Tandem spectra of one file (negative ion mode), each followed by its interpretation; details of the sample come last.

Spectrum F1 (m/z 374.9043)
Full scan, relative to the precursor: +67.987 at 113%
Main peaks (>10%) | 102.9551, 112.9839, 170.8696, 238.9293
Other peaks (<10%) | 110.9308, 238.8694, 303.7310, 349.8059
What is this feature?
Probably not a sample metabolite as such: salt cluster ion, C5H5O10ClNa5-. Elutes at 870 s. Energy setting: 25.

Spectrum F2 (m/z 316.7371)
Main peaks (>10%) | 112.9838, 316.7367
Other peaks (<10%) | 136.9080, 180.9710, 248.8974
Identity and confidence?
Likely inorganic or metal-containing ion. The spectrum may be mixed. Elutes at 870 s. Energy setting: 25.

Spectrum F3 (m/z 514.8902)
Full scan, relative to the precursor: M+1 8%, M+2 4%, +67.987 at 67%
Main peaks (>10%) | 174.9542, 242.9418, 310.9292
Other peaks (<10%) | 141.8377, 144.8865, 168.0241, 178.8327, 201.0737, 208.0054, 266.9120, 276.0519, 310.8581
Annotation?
Likely inorganic or metal-containing ion. Elutes at 871 s. Energy setting: 25.

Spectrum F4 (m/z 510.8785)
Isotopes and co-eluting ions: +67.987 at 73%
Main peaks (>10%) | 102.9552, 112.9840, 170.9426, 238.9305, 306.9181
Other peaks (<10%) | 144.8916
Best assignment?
Likely inorganic or metal-containing ion. Elutes at 872 s. Energy setting: 25.

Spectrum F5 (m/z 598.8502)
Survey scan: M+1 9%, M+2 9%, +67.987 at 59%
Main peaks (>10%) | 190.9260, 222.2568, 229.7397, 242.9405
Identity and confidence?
Likely inorganic or metal-containing ion. Elutes at 873 s. Energy setting: 25.

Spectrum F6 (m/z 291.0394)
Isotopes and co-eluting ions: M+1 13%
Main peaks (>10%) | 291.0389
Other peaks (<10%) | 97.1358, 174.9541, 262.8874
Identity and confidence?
Likely inorganic or metal-containing ion. This scan alone may not settle the call. Elutes at 873 s. Energy setting: 25.

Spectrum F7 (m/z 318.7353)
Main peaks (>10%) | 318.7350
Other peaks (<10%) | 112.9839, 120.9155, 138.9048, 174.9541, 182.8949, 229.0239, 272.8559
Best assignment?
Likely inorganic or metal-containing ion. Elutes at 874 s. Energy setting: 25.

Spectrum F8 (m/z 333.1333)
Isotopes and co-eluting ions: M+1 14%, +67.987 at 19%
Main peaks (>10%) | 112.9839 [C2H2NaO4-], 265.1461 [C12H25O4S- loss of CHNaO2]
Other peaks (<10%) | 196.8828
What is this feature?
Tentatively Dodecyl sulfate, CCCCCCCCCCCCOS(=O)(=O)O or a related isomer (C12H26O4S, [M-H+HCOONa]-). Another ion of the same compound would help confirm this. Elutes at 874 s. Energy setting: 25.

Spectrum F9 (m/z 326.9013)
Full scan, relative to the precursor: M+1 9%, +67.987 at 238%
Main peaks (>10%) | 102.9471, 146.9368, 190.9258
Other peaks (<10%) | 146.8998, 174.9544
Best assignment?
Likely inorganic or metal-containing ion. Elutes at 875 s. Energy setting: 25.

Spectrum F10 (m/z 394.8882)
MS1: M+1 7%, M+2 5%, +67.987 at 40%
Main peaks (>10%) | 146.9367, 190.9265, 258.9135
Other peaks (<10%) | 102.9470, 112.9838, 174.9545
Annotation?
Likely inorganic or metal-containing ion. Elutes at 876 s. Energy setting: 25.

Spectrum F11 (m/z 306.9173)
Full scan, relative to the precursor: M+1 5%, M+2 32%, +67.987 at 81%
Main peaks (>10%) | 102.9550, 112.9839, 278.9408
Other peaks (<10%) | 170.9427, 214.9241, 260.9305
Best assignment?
Likely inorganic or metal-containing ion. Elutes at 877 s. Energy setting: 25.

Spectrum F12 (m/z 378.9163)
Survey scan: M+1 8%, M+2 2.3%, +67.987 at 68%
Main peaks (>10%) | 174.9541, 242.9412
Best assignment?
Likely inorganic or metal-containing ion. Elutes at 877 s. Energy setting: 25.

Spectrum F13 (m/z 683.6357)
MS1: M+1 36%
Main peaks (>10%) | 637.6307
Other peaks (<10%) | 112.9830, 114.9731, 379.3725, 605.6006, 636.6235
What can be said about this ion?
Ion formula C42H84NO5-; adduct and structure open. The selected precursor is its M+1 isotope peak. Elutes at 879 s. Energy setting: 25.

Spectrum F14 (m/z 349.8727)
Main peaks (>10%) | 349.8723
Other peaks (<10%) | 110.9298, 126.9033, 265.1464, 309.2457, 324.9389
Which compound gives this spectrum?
Likely inorganic or metal-containing ion. Elutes at 881 s. Energy setting: 25.

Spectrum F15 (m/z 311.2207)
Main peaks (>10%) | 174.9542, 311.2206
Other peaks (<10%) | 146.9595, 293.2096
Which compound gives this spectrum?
Best ion formula, uncertain: C18H31O4-. Much of the strong signal is not assigned to this ion. The spectrum may be mixed. Elutes at 881 s. Energy setting: 25.

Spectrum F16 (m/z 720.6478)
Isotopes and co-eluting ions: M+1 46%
Main peaks (>10%) | 418.4059, 674.6422 [C44H84NO3- loss of CH2O2]
Other peaks (<10%) | 126.9033, 237.2221, 644.6332
What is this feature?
Ion formula C45H86NO5-; adduct and structure open. This scan alone may not settle the call. Elutes at 882 s. Energy setting: 25.

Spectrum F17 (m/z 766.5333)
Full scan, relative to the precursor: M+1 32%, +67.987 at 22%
Main peaks (>10%) | 100.0752 [C5H10NO-], 113.9571, 161.1881, 207.7855, 283.2629 [C18H35O2-], 303.2299 [C20H31O2-], 368.1346, 619.2020, 664.1600, 713.2407
Which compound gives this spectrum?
Best ion formula, uncertain: C43H77NO8P-. Elutes at 888 s. Energy setting: 25.

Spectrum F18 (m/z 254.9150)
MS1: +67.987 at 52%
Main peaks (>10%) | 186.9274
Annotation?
Likely inorganic or metal-containing ion. This scan alone may not settle the call. Elutes at 889 s. Energy setting: 25.

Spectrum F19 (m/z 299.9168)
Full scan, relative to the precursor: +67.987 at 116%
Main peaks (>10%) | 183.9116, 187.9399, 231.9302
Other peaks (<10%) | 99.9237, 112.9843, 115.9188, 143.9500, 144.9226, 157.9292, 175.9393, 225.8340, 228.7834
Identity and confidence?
Likely inorganic or metal-containing ion. Elutes at 892 s. Energy setting: 25.

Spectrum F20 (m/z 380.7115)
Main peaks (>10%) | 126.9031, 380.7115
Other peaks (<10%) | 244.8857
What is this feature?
Likely inorganic or metal-containing ion. Elutes at 894 s. Energy setting: 25.

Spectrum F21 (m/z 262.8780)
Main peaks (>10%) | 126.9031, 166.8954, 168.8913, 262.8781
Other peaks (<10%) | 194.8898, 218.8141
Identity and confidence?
Likely inorganic or metal-containing ion. Elutes at 895 s. Energy setting: 25.

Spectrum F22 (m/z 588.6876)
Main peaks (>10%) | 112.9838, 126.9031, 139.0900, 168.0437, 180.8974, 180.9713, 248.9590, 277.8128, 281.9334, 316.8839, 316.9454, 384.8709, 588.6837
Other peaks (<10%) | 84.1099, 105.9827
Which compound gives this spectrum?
Likely inorganic or metal-containing ion. The spectrum may be mixed. Elutes at 896 s. Energy setting: 25.

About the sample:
MS platform: Thermo Q Exactive Plus Orbitrap
Study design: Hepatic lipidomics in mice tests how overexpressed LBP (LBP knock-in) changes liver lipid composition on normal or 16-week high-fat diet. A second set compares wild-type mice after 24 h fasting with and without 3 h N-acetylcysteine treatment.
Run type: pooled QC
Method: negative mode, reversed phase C18
This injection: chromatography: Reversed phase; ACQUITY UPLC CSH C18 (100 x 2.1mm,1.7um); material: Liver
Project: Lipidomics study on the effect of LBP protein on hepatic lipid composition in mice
